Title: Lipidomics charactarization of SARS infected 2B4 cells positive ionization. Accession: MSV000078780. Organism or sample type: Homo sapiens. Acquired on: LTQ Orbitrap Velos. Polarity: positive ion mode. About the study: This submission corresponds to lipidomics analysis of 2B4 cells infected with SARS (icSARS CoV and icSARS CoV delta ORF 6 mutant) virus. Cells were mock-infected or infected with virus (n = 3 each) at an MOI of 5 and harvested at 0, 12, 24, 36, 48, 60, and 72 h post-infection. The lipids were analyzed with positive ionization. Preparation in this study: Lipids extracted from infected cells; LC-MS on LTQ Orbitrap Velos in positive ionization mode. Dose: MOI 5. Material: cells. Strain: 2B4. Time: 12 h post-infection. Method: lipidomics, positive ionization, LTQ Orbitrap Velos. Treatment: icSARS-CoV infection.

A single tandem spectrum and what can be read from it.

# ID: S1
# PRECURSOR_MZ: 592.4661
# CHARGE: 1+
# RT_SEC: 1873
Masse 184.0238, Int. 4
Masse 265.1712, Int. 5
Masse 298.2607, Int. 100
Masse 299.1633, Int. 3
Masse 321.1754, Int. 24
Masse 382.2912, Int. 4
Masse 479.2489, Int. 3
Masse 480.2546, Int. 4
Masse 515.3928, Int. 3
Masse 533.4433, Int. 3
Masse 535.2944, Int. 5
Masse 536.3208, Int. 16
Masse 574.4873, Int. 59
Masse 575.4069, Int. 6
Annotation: The ion is C32H67NO6P+. A better scan would help confirm this.
